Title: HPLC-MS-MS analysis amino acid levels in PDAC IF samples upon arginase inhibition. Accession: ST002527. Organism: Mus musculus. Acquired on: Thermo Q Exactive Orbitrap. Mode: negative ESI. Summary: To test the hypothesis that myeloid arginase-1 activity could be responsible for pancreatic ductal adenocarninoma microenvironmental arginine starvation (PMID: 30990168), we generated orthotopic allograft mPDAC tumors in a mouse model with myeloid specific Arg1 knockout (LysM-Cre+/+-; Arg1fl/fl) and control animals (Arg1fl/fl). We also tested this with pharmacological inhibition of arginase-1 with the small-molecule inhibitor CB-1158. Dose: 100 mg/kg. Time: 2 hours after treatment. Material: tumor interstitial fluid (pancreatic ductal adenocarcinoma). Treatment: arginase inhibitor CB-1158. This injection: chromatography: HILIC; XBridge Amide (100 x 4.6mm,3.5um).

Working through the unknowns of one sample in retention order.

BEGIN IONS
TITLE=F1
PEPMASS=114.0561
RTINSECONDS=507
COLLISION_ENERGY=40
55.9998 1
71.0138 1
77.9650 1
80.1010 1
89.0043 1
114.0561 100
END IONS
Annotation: Composition C5H8NO2-; not identified further. This scan alone may not settle the call.

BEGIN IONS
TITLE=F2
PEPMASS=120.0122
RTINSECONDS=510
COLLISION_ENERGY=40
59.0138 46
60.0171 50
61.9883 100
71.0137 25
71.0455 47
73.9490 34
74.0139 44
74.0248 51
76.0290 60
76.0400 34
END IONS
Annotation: Fragment formulas: 74.0248 C2H4NO2-, 59.0138 C2H3O2-. Composition C3H6NO2S-; not identified further. The spectrum may be mixed.

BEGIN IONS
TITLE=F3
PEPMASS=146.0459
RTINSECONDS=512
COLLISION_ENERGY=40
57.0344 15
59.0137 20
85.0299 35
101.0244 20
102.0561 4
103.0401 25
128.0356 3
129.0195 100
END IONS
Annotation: Losses from the precursor: NH3 to 129.0195. By mass alone: 129.0195 C5H5O4-, 103.0401 C4H7O3-, 101.0244 C4H5O3-, 85.0299 C4H5O2-, 59.0137 C2H3O2-. The spectrum may be mixed.

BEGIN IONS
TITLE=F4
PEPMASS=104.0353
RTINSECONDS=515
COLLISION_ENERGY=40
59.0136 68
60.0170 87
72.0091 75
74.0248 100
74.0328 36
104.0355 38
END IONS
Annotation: Losses from the precursor: CH2O to 74.0248, CH4O to 72.0091, CH3NO to 59.0136. Fragment formulas: 74.0248 C2H4NO2-, 72.0091 C2H2NO2-, 59.0136 C2H3O2-. Tentatively SERINE, NC(CO)C(=O)O (C3H7NO3, [M-H]-). The spectrum may be mixed.
Structure candidates for C3H7NO3 [M-H]-, most likely first: 0.56 SERINE, NC(CO)C(=O)O | 0.44 other

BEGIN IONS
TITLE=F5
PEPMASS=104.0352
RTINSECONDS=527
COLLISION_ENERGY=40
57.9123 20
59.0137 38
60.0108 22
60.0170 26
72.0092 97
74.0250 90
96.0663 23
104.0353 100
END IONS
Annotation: Losses from the precursor: CH2O to 74.0250, CH4O to 72.0092, CH3NO to 59.0137. Assigned ions: 74.0250 C2H4NO2-, 72.0092 C2H2NO2-, 59.0137 C2H3O2-. [M-H]- of C3H7NO3, probably SERINE, NC(CO)C(=O)O. Class: Carboxylic acids and derivatives.
Structure candidates for C3H7NO3 [M-H]-, most likely first: 0.86 SERINE, NC(CO)C(=O)O | 0.14 other

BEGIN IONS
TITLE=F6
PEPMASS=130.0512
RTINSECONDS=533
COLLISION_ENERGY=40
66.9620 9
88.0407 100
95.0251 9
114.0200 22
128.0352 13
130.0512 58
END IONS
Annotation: Losses from the precursor: C2H2O to 88.0407. Assigned ions: 114.0200 C4H4NO3-, 88.0407 C3H6NO2-. Ion formula probably C5H8NO3-. The spectrum may be mixed.

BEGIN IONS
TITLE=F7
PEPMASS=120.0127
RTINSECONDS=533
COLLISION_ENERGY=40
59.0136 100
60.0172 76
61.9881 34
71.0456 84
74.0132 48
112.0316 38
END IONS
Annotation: Ion formula probably C3H6NO2S-. The spectrum may be mixed.

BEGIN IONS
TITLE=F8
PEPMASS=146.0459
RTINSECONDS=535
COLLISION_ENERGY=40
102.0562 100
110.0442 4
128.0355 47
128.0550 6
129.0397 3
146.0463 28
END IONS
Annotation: Losses from the precursor: H2O to 128.0355, CO2 to 102.0562. [M-H]- of C5H9NO4, probably glutamic acid, NC(CCC(=O)O)C(=O)O. This scan alone may not settle the call.
Structure candidates for C5H9NO4 [M-H]-, most likely first: 0.79 glutamic acid, NC(CCC(=O)O)C(=O)O | 0.21 other

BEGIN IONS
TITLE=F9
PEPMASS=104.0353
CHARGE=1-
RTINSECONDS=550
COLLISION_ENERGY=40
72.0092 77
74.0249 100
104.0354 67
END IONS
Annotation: Losses from the precursor: CH2O to 74.0249, CH4O to 72.0092. Main product ions: 74.0249 C2H4NO2-, 72.0092 C2H2NO2-. [M-H]- of C3H7NO3, probably SERINE, NC(CO)C(=O)O.
Structure candidates for C3H7NO3 [M-H]-, most likely first: 0.89 SERINE, NC(CO)C(=O)O | 0.11 other

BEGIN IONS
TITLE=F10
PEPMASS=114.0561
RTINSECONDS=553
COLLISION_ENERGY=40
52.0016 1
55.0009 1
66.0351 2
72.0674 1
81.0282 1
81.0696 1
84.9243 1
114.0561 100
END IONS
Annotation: Composition C5H8NO2-; not identified further. This scan alone may not settle the call.

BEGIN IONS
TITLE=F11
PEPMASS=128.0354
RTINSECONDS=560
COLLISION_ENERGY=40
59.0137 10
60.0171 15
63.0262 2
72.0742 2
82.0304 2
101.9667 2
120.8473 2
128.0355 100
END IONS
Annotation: Losses from the precursor: CH2O2 to 82.0304. Peaks explained: 82.0304 C4H4NO-, 59.0137 C2H3O2-. Ion formula probably C5H6NO3-.

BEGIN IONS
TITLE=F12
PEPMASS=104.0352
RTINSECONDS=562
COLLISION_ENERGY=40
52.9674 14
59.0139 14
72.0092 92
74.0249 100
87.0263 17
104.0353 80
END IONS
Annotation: Losses from the precursor: CH2O to 74.0249, CH4O to 72.0092, CH3NO to 59.0139. Peaks explained: 74.0249 C2H4NO2-, 72.0092 C2H2NO2-. [M-H]- of C3H7NO3, probably SERINE, NC(CO)C(=O)O. Class: Carboxylic acids and derivatives.
Structure candidates for C3H7NO3 [M-H]-, most likely first: 0.88 SERINE, NC(CO)C(=O)O | 0.12 other

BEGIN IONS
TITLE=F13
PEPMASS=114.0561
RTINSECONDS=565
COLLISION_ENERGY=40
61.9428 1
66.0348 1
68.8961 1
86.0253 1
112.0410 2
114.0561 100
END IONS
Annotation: Losses from the precursor: C2H4 to 86.0253. Assigned ions: 86.0253 C3H4NO2-, 66.0348 C4H4N-. Ion C5H8NO2-, likely [M-H]- of C5H9NO2; structure open.

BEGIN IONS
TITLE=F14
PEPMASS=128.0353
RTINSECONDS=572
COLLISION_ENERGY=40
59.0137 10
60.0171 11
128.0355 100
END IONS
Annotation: Ion formula probably C5H6NO3-.

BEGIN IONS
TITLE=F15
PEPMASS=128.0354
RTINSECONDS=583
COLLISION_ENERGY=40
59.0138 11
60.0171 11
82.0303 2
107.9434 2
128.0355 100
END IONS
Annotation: Fragments: 82.0303 C4H4NO-, 59.0138 C2H3O2-. Ion formula probably C5H6NO3-. The spectrum may be mixed.

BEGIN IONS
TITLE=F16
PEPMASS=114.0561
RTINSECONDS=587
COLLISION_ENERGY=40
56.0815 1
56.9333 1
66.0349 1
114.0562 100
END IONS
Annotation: Composition C5H8NO2-; not identified further. This scan alone may not settle the call.

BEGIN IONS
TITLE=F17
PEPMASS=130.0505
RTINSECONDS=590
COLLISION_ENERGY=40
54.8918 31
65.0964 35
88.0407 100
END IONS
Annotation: Losses from the precursor: C2H2O to 88.0407. Ion formula probably C5H8NO3-. The spectrum may be mixed.

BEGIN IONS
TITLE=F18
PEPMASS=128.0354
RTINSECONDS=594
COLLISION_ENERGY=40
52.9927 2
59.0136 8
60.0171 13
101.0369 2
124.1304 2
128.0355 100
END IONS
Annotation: Ion formula probably C5H6NO3-. This scan alone may not settle the call.

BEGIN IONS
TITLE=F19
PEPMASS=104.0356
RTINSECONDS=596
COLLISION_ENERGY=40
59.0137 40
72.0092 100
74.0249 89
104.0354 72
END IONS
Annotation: Losses from the precursor: CH2O to 74.0249, CH4O to 72.0092, CH3NO to 59.0137. Main product ions: 74.0249 C2H4NO2-, 72.0092 C2H2NO2-, 59.0137 C2H3O2-. [M-H]- of C3H7NO3, probably SERINE, NC(CO)C(=O)O. Class: Carboxylic acids and derivatives.
Structure candidates for C3H7NO3 [M-H]-, most likely first: 0.88 SERINE, NC(CO)C(=O)O | 0.12 other

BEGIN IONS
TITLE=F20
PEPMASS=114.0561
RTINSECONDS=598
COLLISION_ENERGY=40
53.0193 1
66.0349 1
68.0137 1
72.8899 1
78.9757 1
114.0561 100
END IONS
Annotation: Losses from the precursor: C2H6O to 68.0137. Ion formula probably C5H8NO2-. This scan alone may not settle the call.

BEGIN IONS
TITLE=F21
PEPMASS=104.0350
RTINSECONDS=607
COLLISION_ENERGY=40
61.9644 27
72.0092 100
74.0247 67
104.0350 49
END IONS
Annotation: Losses from the precursor: CH2O to 74.0247, CH4O to 72.0092. [M-H]- of C3H7NO3, probably SERINE, NC(CO)C(=O)O. This scan alone may not settle the call.
Structure candidates for C3H7NO3 [M-H]-, most likely first: 0.83 SERINE, NC(CO)C(=O)O | 0.17 other

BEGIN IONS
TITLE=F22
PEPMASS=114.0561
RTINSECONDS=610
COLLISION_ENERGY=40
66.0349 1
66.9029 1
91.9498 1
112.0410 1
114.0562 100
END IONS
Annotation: Ion formula probably C5H8NO2-.

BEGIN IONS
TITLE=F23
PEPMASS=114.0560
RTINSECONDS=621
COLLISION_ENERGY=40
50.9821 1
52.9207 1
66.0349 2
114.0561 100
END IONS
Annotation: Composition C5H8NO2-; not identified further. This scan alone may not settle the call.

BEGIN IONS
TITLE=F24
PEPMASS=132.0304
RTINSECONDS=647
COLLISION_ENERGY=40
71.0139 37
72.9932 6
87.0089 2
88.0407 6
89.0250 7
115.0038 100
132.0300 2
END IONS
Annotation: Losses from the precursor: NH3 to 115.0038. By mass alone: 115.0038 C4H3O4-, 88.0407 C3H6NO2-, 72.9932 C2HO3-, 71.0139 C3H3O2-.

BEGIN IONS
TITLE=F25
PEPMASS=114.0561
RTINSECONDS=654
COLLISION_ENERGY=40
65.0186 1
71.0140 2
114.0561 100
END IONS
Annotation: Ion C5H8NO2-, likely [M-H]- of C5H9NO2; structure open. This scan alone may not settle the call.
Structure candidates for C5H9NO2 [M-H]-, most likely first: 0.25 Proline, O=C(O)C1CCCN1 | 0.10 4-methylazetidine-2-carboxylic acid, CC1CC(C(=O)O)N1 | 0.07 3-aminocyclobutane-1-carboxylic acid, NC1CC(C(=O)O)C1 | 0.04 1-methylazetidine-2-carboxylic acid, CN1CCC1C(=O)O | 0.04 2-(ethenylamino)propanoic acid, C=CNC(C)C(=O)O | 0.50 other
